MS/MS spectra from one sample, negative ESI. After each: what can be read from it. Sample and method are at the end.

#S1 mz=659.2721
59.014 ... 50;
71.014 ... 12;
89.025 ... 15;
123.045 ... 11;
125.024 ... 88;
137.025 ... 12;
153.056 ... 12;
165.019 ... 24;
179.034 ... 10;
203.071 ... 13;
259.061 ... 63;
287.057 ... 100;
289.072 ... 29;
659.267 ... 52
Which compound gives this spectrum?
Low-mass fragments fit 165.019 C8H5O4-, 153.056 C8H9O3-, 125.024 C6H5O3-, 123.045 C7H7O2-, 89.025 C3H5O3-, 71.014 C3H3O2-, 59.014 C2H3O2-. Candidate ion formulas, none certain: C35H39N4O9- (score 0.28, explains 97%). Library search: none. CE 27.5.

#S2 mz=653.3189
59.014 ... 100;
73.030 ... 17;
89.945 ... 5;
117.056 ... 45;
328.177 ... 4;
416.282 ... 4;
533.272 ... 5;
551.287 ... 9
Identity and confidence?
Low-mass fragments fit 117.056 C5H9O3-, 73.030 C3H5O2-, 59.014 C2H3O2-. No confident formula. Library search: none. CE 27.5.

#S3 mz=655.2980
59.014 ... 100 (C2H3O2-)
Which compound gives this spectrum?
Best ion formula, uncertain: C32H47O14-. Confidence 0.73. CE 27.5.

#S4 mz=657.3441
59.014 ... 9 (C2H3O2-);
312.137 ... 28 (C19H20O4-•);
327.160 ... 100 (C20H23O4-);
329.175 ... 21 (C20H25O4-)
Identity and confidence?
Best ion formula, uncertain: C40H49O8-. Class: Prenol lipids. Confidence 0.85. CE 27.5.

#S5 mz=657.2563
59.014 ... 13 (C2H3O2-);
71.014 ... 8 (C3H3O2-);
89.024 ... 9 (C3H5O3-);
121.029 ... 100 (C7H5O2-);
311.165 ... 4 (C20H23O3-);
319.155 ... 17 (C18H23O5-);
329.176 ... 5 (C20H25O4-);
451.198 ... 16 (C23H31O9-);
657.255 ... 8 (precursor)
Which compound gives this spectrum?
C34H41O13-; most likely C34H42O13 as [M-H]-. No structure assigned. Confidence 0.89. CE 27.5.

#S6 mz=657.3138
59.014 ... 100 (C2H3O2-);
71.014 ... 20 (C3H3O2-);
89.024 ... 19 (C3H5O3-);
101.024 ... 18 (C4H5O3-);
113.024 ... 11 (C5H5O3-);
136.053 ... 17 (C8H8O2-•);
165.092 ... 43 (C10H13O2-);
231.139 ... 25 (C15H19O2-);
329.234 ... 23 (C18H33O5-);
495.259 ... 59 (C26H39O9-);
495.332 ... 20 (C28H47O7-);
537.270 ... 28 (C28H41O10-);
555.283 ... 27 (C28H43O11-);
597.292 ... 20 (C30H45O12- (loss of C2H4O2))
Best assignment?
Best ion formula, uncertain: C32H49O14-. Confidence 0.86. CE 27.5.

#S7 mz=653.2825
59.014 ... 100 (C2H3O2-)
Best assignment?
Best ion formula, uncertain: C32H45O14-. Confidence 0.51. CE 27.5.

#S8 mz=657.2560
59.014 ... 14 (C2H3O2-);
71.014 ... 9 (C3H3O2-);
89.024 ... 11 (C3H5O3-);
121.029 ... 100 (C7H5O2-);
319.155 ... 17 (C18H23O5-);
451.198 ... 17 (C23H31O9-);
493.209 ... 4 (C25H33O10-);
657.255 ... 9 (precursor)
Identity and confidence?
C34H41O13-; most likely C34H42O13 as [M-H]-. No structure assigned. Confidence 0.89. CE 27.5.

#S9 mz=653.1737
139.041 ... 8 (C7H7O3-);
151.040 ... 4 (C8H7O3-);
163.004 ... 3;
179.036 ... 3 (C9H7O4-);
242.024 ... 3;
273.041 ... 13 (C14H9O6-);
285.077 ... 4 (C16H13O5-);
301.036 ... 11 (C15H9O7-);
315.015 ... 27;
329.030 ... 65 (C16H9O8-);
330.039 ... 47 (C16H10O8-•);
344.054 ... 32 (C17H12O8-•);
345.062 ... 62 (C17H13O8-);
653.174 ... 100 (precursor)
What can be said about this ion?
[M-H]- of C29H34O17; a weak lead is COc1cc(-c2oc3cc(O)cc(O)c3c(=O)c2OC2OC(COC3OC(C)C(O)C(O)C3O)C(O)C(O)C2O)cc(OC)c1O or something close to it. Class: Flavonoids. Confidence 0.52. CE 27.5.
Possible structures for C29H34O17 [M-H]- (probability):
  COc1cc(-c2oc3cc(O)cc(O)c3c(=O)c2OC2OC(COC3OC(C)C(O)C(O)C3O)C(O)C(O)C2O)cc(OC)c1O 0.28
  something else 0.72

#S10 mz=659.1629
71.014 ... 18 (C3H3O2-);
115.004 ... 7 (C4H3O4-);
149.024 ... 12 (C8H5O3-);
164.048 ... 47 (C9H8O3-•);
179.071 ... 6 (C10H11O3-);
208.038 ... 7;
223.061 ... 100 (C11H11O5-);
339.073 ... 12 (C15H15O9-)
What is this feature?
Best ion formula, uncertain: C31H31O16-. Confidence 0.58. CE 27.5.

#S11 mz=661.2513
59.014 ... 12 (C2H3O2-);
121.029 ... 100 (C7H5O2-);
193.087 ... 16 (C11H13O3-);
313.182 ... 26 (C20H25O3-);
329.174 ... 6;
331.192 ... 29 (C20H27O4-);
359.149 ... 7 (C20H23O6-);
377.160 ... 6 (C20H25O7-);
559.219 ... 32 (C29H35O11-);
601.229 ... 14 (C31H37O12- (loss of C2H4O2));
625.221 ... 5
Annotation?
Best ion formula, uncertain: C33H41O14-. Confidence 0.82. CE 27.5.

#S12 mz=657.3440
231.103 ... 6 (C14H15O3-);
312.137 ... 8;
327.160 ... 19 (C20H23O4-);
328.167 ... 5;
329.176 ... 100 (C20H25O4-);
657.345 ... 28 (precursor)
Which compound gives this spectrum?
C40H49O8-; most likely C40H50O8 as [M-H]-. No structure assigned. Class: Prenol lipids. Confidence 0.85. CE 27.5.
Possible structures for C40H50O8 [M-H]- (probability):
  CC(C)C1=C(O)C(=O)C2=C(C1=O)C(C1C(=O)C3C(C)(C)CCCC3(C)C3=C1C(O)=C(C(C)C)C(=O)C3=O)C(=O)C1C(C)(C)CCCC21C (in silico) 0.10
  Cercosporene E, CC(C)C1=C(O)C(=O)C2=CC3=C(CCC4=C5C=C6C(=O)C(O)=C(C(C)C)C6(C)CCC5(C)CC(O)C4=O)C(=O)C(O)CC3(C)CCC21C 0.09
  something else 0.81

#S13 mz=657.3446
231.103 ... 7 (C14H15O3-);
328.168 ... 11 (C20H24O4-•);
329.176 ... 100 (C20H25O4-);
657.346 ... 10 (precursor)
What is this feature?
C40H49O8-; most likely C40H50O8 as [M-H]-. No structure assigned. Class: Prenol lipids. Confidence 0.82. CE 27.5.
Possible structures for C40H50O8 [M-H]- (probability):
  CC(C)C1=C(O)C(=O)C2=C(C1=O)C(C1C(=O)C3C(C)(C)CCCC3(C)C3=C1C(O)=C(C(C)C)C(=O)C3=O)C(=O)C1C(C)(C)CCCC21C (in silico) 0.10
  Cercosporene E, CC(C)C1=C(O)C(=O)C2=CC3=C(CCC4=C5C=C6C(=O)C(O)=C(C(C)C)C6(C)CCC5(C)CC(O)C4=O)C(=O)C(O)CC3(C)CCC21C 0.09
  something else 0.81

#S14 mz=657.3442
231.103 ... 14 (C14H15O3-);
312.137 ... 28 (C19H20O4-•);
327.160 ... 59 (C20H23O4-);
329.176 ... 100 (C20H25O4-);
657.346 ... 37 (precursor)
Identity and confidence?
Best ion formula, uncertain: C40H49O8-. Class: Prenol lipids. Confidence 0.85. CE 27.5.

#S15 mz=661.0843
125.025 ... 8 (C6H5O3-);
137.024 ... 16 (C7H5O3-);
165.019 ... 48 (C8H5O4-);
271.061 ... 4 (C15H11O5-);
312.028 ... 5;
327.014 ... 8;
342.039 ... 7;
479.026 ... 17;
494.049 ... 5;
509.073 ... 100 (C25H17O12-)
Best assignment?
Best ion formula, uncertain: C32H21O16-. Confidence 0.64. CE 27.5.

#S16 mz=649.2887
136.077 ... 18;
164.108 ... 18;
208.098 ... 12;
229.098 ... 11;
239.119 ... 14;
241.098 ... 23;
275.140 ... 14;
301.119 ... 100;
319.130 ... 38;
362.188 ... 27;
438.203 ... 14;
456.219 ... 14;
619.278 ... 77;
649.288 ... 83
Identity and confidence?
Neutral losses: CH2O to 619.278. Low-mass fragments fit 164.108 C10H14NO-, 136.077 C8H10NO-. No confident formula. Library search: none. CE 27.5.

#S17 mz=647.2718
121.030 ... 100 (C7H5O2-)
Annotation?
C33H43O13-; most likely C33H44O13 as [M-H]-. No structure assigned. Class: Prenol lipids. Confidence 0.78. CE 27.5.
Possible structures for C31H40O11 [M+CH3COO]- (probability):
  9-Deacetyltaxayuntin E, CC(=O)OC1CC2OCC2(OC(C)=O)C2C(OC(=O)c3ccccc3)C3(C(C)(C)O)CC(O)C(C)=C3C(O)C(O)C12C 0.07
  9-Dihydrobaccatin III, CC(=O)OC1C2=C(C)C(O)CC(O)(C(OC(=O)c3ccccc3)C3C4(OC(C)=O)COC4CC(O)C3(C)C1O)C2(C)C 0.04
  CC(=O)OC1CC2(O)C(OC(=O)c3ccccc3)C3C4(OC(C)=O)COC4CC(O)C3(C)C(O)C(O)C(=C1C)C2(C)C 0.03
  something else 0.86

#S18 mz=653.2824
59.014 ... 100 (C2H3O2-)
Identity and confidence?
Best ion formula, uncertain: C32H45O14-. Confidence 0.64. CE 27.5.

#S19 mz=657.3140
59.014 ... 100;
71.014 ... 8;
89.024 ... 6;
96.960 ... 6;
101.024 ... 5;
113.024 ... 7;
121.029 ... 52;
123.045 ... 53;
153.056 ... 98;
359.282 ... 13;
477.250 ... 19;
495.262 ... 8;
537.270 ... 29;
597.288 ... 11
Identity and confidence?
Neutral losses: C6H12O6 to 477.250. Low-mass fragments fit 153.056 C8H9O3-, 123.045 C7H7O2-, 113.024 C5H5O3-, 101.024 C4H5O3-, 89.024 C3H5O3-, 71.014 C3H3O2-, 59.014 C2H3O2-. Candidate ion formulas, none certain: C33H45N4O10- (score 0.17, explains 88%). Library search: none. CE 27.5.

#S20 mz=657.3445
59.014 ... 6 (C2H3O2-);
231.103 ... 56 (C14H15O3-);
312.137 ... 34 (C19H20O4-•);
313.145 ... 18 (C19H21O4-);
327.160 ... 72 (C20H23O4-);
328.168 ... 27 (C20H24O4-•);
329.176 ... 100 (C20H25O4-);
657.342 ... 69 (precursor)
Best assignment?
Best ion formula, uncertain: C40H49O8-. Class: Prenol lipids. Confidence 0.85. CE 27.5.

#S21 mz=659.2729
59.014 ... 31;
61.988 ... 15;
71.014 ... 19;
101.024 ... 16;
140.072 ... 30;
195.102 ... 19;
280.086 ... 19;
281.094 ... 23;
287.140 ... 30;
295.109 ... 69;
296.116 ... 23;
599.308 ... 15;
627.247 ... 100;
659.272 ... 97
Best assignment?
Neutral losses: CH4O to 627.247. Low-mass fragments fit 140.072 C7H10NO2-, 101.024 C4H5O3-, 71.014 C3H3O2-, 59.014 C2H3O2-. Candidate ion formulas, none certain: C36H43N4O4S2- (score 0.09, explains 100%). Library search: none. CE 27.5.

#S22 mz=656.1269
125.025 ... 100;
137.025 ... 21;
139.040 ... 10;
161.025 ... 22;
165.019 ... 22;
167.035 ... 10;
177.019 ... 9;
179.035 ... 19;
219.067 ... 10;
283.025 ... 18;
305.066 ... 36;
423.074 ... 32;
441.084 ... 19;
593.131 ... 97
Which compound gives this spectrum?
Low-mass fragments fit 165.019 C8H5O4-, 139.040 C7H7O3-, 125.025 C6H5O3-. No confident formula. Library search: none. CE 27.5.

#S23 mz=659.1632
135.045 ... 12 (C8H7O2-);
139.040 ... 26 (C7H7O3-);
165.019 ... 14 (C8H5O4-);
167.035 ... 100 (C8H7O4-);
267.067 ... 28 (C16H11O4-);
283.024 ... 13;
285.041 ... 66 (C15H9O6-);
299.056 ... 26 (C16H11O6-);
327.050 ... 11;
403.081 ... 15;
435.110 ... 14 (C24H19O8-);
615.174 ... 65 (C30H31O14- (loss of CO2));
641.153 ... 12 (C31H29O15- (loss of H2O));
659.164 ... 58 (precursor)
What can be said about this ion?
Best ion formula, uncertain: C31H31O16-. Confidence 0.88. CE 27.5.

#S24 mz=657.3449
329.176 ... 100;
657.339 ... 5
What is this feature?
Candidate ion formulas, none certain: C40H49O8- (score 0.08, explains 54%). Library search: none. CE 27.5.

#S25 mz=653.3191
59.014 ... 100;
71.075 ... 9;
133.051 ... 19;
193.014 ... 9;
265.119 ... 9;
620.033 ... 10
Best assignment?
Low-mass fragments fit 133.051 C5H9O4-, 59.014 C2H3O2-. Candidate ion formulas, none certain: C34H45N4O9- (score 0.20, explains 88%). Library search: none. CE 27.5.

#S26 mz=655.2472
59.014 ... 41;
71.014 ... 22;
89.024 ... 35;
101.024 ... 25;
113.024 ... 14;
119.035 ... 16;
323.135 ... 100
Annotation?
Low-mass fragments fit 119.035 C4H7O4-, 113.024 C5H5O3-, 101.024 C4H5O3-, 89.024 C3H5O3-, 71.014 C3H3O2-, 59.014 C2H3O2-. Possible markers: 89.024 (lactate). Candidate ion formulas, none certain: C28H39N4O14- (score 0.25, explains 92%). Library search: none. CE 27.5.

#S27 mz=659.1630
135.045 ... 14 (C8H7O2-);
139.040 ... 25 (C7H7O3-);
165.019 ... 11 (C8H5O4-);
167.035 ... 100 (C8H7O4-);
267.066 ... 25 (C16H11O4-);
283.025 ... 14;
285.041 ... 73 (C15H9O6-);
299.056 ... 31 (C16H11O6-);
327.051 ... 10 (C17H11O7-);
403.081 ... 19;
435.109 ... 11 (C24H19O8-);
615.172 ... 70 (C30H31O14- (loss of CO2));
641.154 ... 11;
659.163 ... 65 (precursor)
What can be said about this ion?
Best ion formula, uncertain: C31H31O16-. Confidence 0.88. CE 27.5.

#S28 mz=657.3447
231.103 ... 54 (C14H15O3-);
312.137 ... 37 (C19H20O4-•);
313.145 ... 22 (C19H21O4-);
327.160 ... 68 (C20H23O4-);
328.169 ... 39 (C20H24O4-•);
329.176 ... 100 (C20H25O4-);
657.344 ... 90 (precursor)
What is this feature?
Best ion formula, uncertain: C40H49O8-. Class: Prenol lipids. Confidence 0.85. CE 27.5.

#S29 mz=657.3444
231.102 ... 17 (C14H15O3-);
312.137 ... 25 (C19H20O4-•);
313.145 ... 4 (C19H21O4-);
327.160 ... 57 (C20H23O4-);
328.168 ... 5;
329.176 ... 100 (C20H25O4-);
657.344 ... 92 (precursor)
What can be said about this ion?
Best ion formula, uncertain: C40H49O8-. Class: Prenol lipids. Confidence 0.85. CE 27.5.

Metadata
Study organism: Taxus wallichiana var. chinensis
Acquired on: Q Exactive
Project: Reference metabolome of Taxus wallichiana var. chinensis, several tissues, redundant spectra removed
